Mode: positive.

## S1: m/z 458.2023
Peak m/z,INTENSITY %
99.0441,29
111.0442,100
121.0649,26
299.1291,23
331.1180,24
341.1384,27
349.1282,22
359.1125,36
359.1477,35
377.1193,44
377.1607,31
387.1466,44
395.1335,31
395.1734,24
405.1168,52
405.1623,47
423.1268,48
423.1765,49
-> Tentative composition C21H32NO10+. (p = 0.70). Elutes at 4.2 min.
Fragment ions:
405.1623: C17H27NO10+•
395.1335: C19H23O9+
377.1607: C20H25O7+
359.1125: C19H19O7+
349.1282: C18H21O7+
341.1384: C20H21O5+
331.1180: C18H19O6+
299.1291: C18H19O4+
121.0649: C8H9O+
111.0442: C6H7O2+
99.0441: C5H7O2+

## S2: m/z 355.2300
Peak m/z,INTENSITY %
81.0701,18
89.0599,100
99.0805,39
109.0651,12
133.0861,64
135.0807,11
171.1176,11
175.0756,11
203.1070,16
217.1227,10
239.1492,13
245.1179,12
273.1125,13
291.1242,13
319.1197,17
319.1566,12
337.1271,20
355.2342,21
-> Low-mass fragments fit 135.0807 C9H11O+, 133.0861 C6H13O3+, 109.0651 C7H9O+, 99.0805 C6H11O+, 89.0599 C4H9O2+, 81.0701 C6H9+. Elutes at 4.2 min.

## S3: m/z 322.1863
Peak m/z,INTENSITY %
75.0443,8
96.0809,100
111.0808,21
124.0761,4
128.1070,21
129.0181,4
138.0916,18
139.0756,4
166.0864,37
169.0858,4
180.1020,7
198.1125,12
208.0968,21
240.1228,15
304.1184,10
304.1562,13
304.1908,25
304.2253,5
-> Tentative composition C14H28NO7+. Another ion of the same compound would help confirm this. (p = 0.71). Elutes at 4.0 min.
Fragment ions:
240.1228: C12H18NO4+
208.0968: C11H14NO3+
166.0864: C9H12NO2+
138.0916: C8H12NO+
129.0181: C5H5O4+
128.1070: C7H14NO+
111.0808: C7H11O+
96.0809: C6H10N+
75.0443: C3H7O2+

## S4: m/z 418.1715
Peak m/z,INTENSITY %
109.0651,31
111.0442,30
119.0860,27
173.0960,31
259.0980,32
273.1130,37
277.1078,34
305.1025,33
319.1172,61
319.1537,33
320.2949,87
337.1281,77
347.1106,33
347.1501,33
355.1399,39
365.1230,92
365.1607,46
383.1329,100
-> Likely formula C18H24O10 ([M+NH4]+, ion C18H28NO10+). (p = 0.92). Elutes at 4.2 min.
Fragment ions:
365.1230: C18H21O8+
355.1399: C17H23O8+
337.1281: C17H21O7+
319.1172: C17H19O6+
305.1025: C16H17O6+
277.1078: C15H17O5+
273.1130: C16H17O4+
173.0960: C12H13O+
119.0860: C9H11+
111.0442: C6H7O2+
109.0651: C7H9O+

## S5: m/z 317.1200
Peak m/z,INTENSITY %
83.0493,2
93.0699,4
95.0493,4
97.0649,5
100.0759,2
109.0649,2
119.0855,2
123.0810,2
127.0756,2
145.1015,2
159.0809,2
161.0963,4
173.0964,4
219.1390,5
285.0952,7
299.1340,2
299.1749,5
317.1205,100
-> Low-mass fragments fit 145.1015 C11H13+, 127.0756 C7H11O2+, 123.0810 C8H11O+, 119.0855 C9H11+, 109.0649 C7H9O+, 100.0759 C5H10NO+, 97.0649 C6H9O+, 95.0493 C6H7O+, 93.0699 C7H9+, 83.0493 C5H7O+. Elutes at 4.0 min.

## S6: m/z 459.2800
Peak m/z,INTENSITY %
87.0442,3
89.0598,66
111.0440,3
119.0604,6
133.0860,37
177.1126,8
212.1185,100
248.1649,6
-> The ion is C20H43O11+. Class: Organooxygen compounds. (p = 0.98). Elutes at 4.1 min.
Fragment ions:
177.1126: C8H17O4+
133.0860: C6H13O3+
89.0598: C4H9O2+

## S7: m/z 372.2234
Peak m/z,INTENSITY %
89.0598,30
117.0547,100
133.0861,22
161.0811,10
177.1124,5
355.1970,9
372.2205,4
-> Likely COC(=O)COCCOCCOCCOCCOCCOCCO (C15H30O9, [M+NH4]+). Class: Carboxylic acids and derivatives. (p = 0.73). Elutes at 4.0 min.
Structure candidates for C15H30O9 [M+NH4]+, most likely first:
COC(=O)COCCOCCOCCOCCOCCOCCO: 73%
O=C(O)CCOCCOCCOCCOCCOCCOCCO: 5%
not listed: 22%
Fragment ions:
372.2205: C15H34NO9+ (precursor)
355.1970: C15H31O9+
177.1124: C8H17O4+ from *CCOCCOCCOCCO
161.0811: C7H13O4+
133.0861: C6H13O3+ from *CCOCCOCCO
117.0547: C5H9O3+
89.0598: C4H9O2+ from *CCOCCO

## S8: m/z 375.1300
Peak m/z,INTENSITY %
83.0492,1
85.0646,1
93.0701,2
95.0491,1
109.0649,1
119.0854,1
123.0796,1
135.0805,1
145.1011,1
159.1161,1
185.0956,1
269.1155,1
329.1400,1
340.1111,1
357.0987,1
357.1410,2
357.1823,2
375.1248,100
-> Low-mass fragments fit 145.1011 C11H13+, 135.0805 C9H11O+, 119.0854 C9H11+, 109.0649 C7H9O+, 95.0491 C6H7O+, 93.0701 C7H9+, 85.0646 C5H9O+, 83.0492 C5H7O+. Elutes at 4.0 min.

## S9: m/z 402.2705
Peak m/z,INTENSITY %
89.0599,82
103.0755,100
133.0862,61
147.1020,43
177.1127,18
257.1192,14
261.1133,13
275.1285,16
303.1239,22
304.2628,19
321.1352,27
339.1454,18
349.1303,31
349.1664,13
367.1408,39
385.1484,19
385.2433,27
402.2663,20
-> Tentatively COCCOCCOCCOCCOCCOCCOCCOCCO or a related isomer (C17H36O9, [M+NH4]+). (p = 0.52). Elutes at 4.2 min.
Structure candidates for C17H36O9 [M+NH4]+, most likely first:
COCCOCCOCCOCCOCCOCCOCCOCCO: 35%
not listed: 65%
Fragment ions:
402.2663: C17H40NO9+ (precursor)
385.2433: C17H37O9+
177.1127: C8H17O4+
147.1020: C7H15O3+
133.0862: C6H13O3+
103.0755: C5H11O2+
89.0599: C4H9O2+

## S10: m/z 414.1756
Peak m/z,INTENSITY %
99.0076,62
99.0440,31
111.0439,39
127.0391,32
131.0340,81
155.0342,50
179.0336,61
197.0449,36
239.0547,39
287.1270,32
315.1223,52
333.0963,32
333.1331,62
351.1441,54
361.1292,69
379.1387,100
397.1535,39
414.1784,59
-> Tentative composition C19H28NO9+. A better scan would help confirm this. (p = 0.59). Elutes at 4.1 min.
Fragment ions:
414.1784: C19H28NO9+ (precursor)
379.1387: C19H23O8+
361.1292: C19H21O7+
351.1441: C18H23O7+
333.1331: C18H21O6+
315.1223: C18H19O5+
239.0547: C11H11O6+
197.0449: C9H9O5+
179.0336: C9H7O4+
155.0342: C7H7O4+
131.0340: C5H7O4+
127.0391: C6H7O3+
111.0439: C6H7O2+
99.0440: C5H7O2+
99.0076: C4H3O3+

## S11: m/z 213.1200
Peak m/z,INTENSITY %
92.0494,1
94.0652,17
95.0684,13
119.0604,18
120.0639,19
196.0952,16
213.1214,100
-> No annotation. Elutes at 4.1 min.

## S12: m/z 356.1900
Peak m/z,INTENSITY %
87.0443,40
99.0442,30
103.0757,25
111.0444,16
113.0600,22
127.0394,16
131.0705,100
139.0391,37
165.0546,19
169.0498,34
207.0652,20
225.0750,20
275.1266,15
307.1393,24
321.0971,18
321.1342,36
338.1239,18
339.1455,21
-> Ranked ion formulas (unconfirmed): C18H30NO4S+ (score 0.27, explains 68%). Low-mass fragments fit 169.0498 C8H9O4+, 139.0391 C7H7O3+, 131.0705 C6H11O3+, 127.0394 C6H7O3+, 113.0600 C6H9O2+, 111.0444 C6H7O2+, 103.0757 C5H11O2+, 99.0442 C5H7O2+, 87.0443 C4H7O2+. Elutes at 4.0 min.

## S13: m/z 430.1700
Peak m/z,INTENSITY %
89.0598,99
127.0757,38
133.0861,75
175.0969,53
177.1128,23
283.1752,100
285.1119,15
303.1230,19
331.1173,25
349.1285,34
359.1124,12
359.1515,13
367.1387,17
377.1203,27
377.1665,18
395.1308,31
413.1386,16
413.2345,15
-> Likely formula C19H24O10 ([M+NH4]+, ion C19H28NO10+). (p = 0.96). Elutes at 4.2 min.
Fragment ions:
367.1387: C18H23O8+
359.1124: C19H19O7+
349.1285: C18H21O7+
331.1173: C18H19O6+
303.1230: C17H19O5+
285.1119: C17H17O4+
177.1128: C8H17O4+
175.0969: C8H15O4+
133.0861: C6H13O3+
127.0757: C7H11O2+
89.0598: C4H9O2+

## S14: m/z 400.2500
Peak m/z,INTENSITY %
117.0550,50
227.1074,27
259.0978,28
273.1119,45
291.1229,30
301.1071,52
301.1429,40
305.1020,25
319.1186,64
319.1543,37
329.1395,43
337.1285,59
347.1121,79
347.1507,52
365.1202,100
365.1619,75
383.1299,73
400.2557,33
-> Low-mass fragments fit 117.0550 C5H9O3+. Elutes at 4.1 min.

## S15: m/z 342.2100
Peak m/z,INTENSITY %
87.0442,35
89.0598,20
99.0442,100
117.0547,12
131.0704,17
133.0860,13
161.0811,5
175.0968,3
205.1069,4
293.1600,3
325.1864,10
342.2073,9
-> Low-mass fragments fit 133.0860 C6H13O3+, 131.0704 C6H11O3+, 117.0547 C5H9O3+, 99.0442 C5H7O2+, 89.0598 C4H9O2+, 87.0442 C4H7O2+. Elutes at 4.1 min.

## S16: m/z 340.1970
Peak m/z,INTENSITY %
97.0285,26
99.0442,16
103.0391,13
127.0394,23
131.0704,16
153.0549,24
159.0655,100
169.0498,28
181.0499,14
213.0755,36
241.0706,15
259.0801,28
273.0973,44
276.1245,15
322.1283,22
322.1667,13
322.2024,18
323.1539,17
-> [M+NH4]+ of C14H26O8; best candidate, uncertain: 1,4,7,10,13,16,19-heptaoxacyclohenicosan-2-one, O=C1COCCOCCOCCOCCOCCOCCO1. A better scan would help confirm this. (p = 0.58). Elutes at 4.0 min.
Structure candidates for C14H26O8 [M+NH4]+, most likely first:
1,4,7,10,13,16,19-heptaoxacyclohenicosan-2-one, O=C1COCCOCCOCCOCCOCCOCCO1: 58%
not listed: 42%
Fragment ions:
181.0499: C9H9O4+
169.0498: C8H9O4+
159.0655: C7H11O4+
153.0549: C8H9O3+
131.0704: C6H11O3+
127.0394: C6H7O3+
103.0391: C4H7O3+
99.0442: C5H7O2+
97.0285: C5H5O2+

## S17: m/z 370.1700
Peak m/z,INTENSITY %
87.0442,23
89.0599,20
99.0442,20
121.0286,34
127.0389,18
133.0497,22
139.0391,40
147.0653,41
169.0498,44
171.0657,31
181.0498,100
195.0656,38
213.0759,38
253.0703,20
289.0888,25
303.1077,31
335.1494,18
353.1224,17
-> Likely formula C14H24O10 ([M+NH4]+, ion C14H28NO10+). (p = 0.89). Elutes at 4.0 min.
Fragment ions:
303.1077: C13H19O8+
253.0703: C12H13O6+
195.0656: C10H11O4+
181.0498: C9H9O4+
171.0657: C8H11O4+
169.0498: C8H9O4+
147.0653: C6H11O4+
139.0391: C7H7O3+
133.0497: C5H9O4+
127.0389: C6H7O3+
121.0286: C7H5O2+
99.0442: C5H7O2+
89.0599: C4H9O2+
87.0442: C4H7O2+

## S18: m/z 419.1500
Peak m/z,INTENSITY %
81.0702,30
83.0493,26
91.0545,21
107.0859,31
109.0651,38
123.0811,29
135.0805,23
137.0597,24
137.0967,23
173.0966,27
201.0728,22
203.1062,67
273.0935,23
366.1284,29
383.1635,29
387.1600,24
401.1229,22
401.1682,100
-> Low-mass fragments fit 137.0967 C9H13O+, 135.0805 C9H11O+, 109.0651 C7H9O+, 107.0859 C8H11+, 91.0545 C7H7+, 83.0493 C5H7O+, 81.0702 C6H9+. Elutes at 3.9 min.

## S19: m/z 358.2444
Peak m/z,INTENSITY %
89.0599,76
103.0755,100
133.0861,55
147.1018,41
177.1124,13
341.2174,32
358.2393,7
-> Likely COCCOCCOCCOCCOCCOCCOCCO (C15H32O8, [M+NH4]+). Class: Organooxygen compounds. (p = 0.76). Elutes at 4.0 min.
Structure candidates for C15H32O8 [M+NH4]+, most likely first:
COCCOCCOCCOCCOCCOCCOCCO: 76%
not listed: 24%
Fragment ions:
341.2174: C15H33O8+
177.1124: C8H17O4+
147.1018: C7H15O3+ from *CCOCCOCCOC
133.0861: C6H13O3+
103.0755: C5H11O2+ from *CCOCCOC
89.0599: C4H9O2+

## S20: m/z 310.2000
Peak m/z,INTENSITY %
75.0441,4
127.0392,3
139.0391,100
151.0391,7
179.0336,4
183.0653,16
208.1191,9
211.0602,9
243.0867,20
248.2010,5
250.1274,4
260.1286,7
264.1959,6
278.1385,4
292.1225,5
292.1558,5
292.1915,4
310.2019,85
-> Tentative composition C17H28NO4+. (p = 0.79). Elutes at 4.2 min.
Fragment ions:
310.2019: C17H28NO4+ (precursor)
264.1959: C16H26NO2+
248.2010: C16H26NO+
183.0653: C9H11O4+
151.0391: C8H7O3+
139.0391: C7H7O3+

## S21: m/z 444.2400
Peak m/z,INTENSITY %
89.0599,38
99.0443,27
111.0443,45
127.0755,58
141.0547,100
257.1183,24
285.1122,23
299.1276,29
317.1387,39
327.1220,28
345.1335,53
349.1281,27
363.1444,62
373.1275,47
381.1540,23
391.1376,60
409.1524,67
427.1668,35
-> Low-mass fragments fit 141.0547 C7H9O3+, 127.0755 C7H11O2+, 111.0443 C6H7O2+, 99.0443 C5H7O2+, 89.0599 C4H9O2+. Elutes at 4.3 min.

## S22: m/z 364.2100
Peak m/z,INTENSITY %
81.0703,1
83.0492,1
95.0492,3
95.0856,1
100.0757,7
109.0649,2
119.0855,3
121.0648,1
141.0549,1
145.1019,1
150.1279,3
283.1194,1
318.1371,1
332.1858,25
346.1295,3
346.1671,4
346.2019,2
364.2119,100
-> Tentative composition C20H30NO5+. (p = 0.75). Elutes at 4.2 min.
Fragment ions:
364.2119: C20H30NO5+ (precursor)
346.2019: C20H28NO4+
332.1858: C19H26NO4+
150.1279: C10H16N+
145.1019: C11H13+
141.0549: C7H9O3+
121.0648: C8H9O+
119.0855: C9H11+
109.0649: C7H9O+
100.0757: C5H10NO+
95.0856: C7H11+
95.0492: C6H7O+
83.0492: C5H7O+
81.0703: C6H9+

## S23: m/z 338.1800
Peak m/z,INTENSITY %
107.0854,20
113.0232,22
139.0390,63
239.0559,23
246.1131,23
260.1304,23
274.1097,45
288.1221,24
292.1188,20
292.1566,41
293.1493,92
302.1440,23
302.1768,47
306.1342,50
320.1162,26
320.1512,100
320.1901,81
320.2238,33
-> Low-mass fragments fit 139.0390 C7H7O3+, 113.0232 C5H5O3+, 107.0854 C8H11+. Elutes at 4.0 min.

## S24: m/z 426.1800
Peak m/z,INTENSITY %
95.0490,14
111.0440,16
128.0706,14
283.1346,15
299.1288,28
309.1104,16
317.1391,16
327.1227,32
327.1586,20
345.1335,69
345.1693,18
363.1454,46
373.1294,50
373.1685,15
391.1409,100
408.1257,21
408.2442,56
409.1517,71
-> Low-mass fragments fit 128.0706 C6H10NO2+, 111.0440 C6H7O2+, 95.0490 C6H7O+. Elutes at 4.1 min.

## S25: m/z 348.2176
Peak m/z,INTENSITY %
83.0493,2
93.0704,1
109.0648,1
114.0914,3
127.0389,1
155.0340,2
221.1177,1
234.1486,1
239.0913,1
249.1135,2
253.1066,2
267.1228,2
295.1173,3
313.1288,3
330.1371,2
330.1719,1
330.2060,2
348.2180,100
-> Tentative composition C20H30NO4+. (p = 0.57). Elutes at 4.2 min.
Fragment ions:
348.2180: C20H30NO4+ (precursor)
330.2060: C20H28NO3+
234.1486: C14H20NO2+
221.1177: C13H17O3+
155.0340: C7H7O4+
127.0389: C6H7O3+
114.0914: C6H12NO+
109.0648: C7H9O+
93.0704: C7H9+
83.0493: C5H7O+

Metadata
Source given for the study: environmental samples
MS platform: Q Exactive
Preparation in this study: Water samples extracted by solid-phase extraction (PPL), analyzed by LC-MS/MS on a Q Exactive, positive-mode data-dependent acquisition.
Extract: solid-phase extraction (PPL)
Setting: coral reef, Moorea
Material: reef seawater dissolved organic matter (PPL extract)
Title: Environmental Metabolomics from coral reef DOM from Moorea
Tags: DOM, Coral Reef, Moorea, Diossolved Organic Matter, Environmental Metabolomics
